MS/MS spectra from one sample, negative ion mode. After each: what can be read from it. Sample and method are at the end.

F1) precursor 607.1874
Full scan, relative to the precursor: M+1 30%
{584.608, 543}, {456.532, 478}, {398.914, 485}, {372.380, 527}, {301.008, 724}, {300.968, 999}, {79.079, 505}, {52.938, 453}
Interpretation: Tentative composition C25H35O17-. This ion alone may not settle the call. Much of the strong signal is not assigned to this ion. RT = 4.6 min CE 40.

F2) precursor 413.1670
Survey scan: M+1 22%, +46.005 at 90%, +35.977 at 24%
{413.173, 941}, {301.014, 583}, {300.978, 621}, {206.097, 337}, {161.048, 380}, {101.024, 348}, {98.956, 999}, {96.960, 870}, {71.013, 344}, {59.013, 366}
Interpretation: Composition C16H29O12-; not identified further. A better scan would help confirm this. RT = 4.6 min CE 40.

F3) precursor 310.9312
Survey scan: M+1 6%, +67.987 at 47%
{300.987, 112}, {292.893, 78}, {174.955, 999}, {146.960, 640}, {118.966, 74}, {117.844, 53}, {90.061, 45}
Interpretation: Reads as inorganic or metal-containing ion. RT = 4.6 min CE 40.

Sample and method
Source: Triticum aestivum
Instrument: Thermo Q Exactive HF-X Orbitrap
Study design: Two high-quality wheat cultivars with different processing quality were compared by untargeted metabolomics of mature grains. The design compares cultivar ZM7698 with ZM22 (the control), with six replicates each, in positive and negative ionisation modes.
Sample: method: negative polarity, C18; material: grain; strain: Zhoumai 22; extract: 80% methanol; cultivar: ZM22
Data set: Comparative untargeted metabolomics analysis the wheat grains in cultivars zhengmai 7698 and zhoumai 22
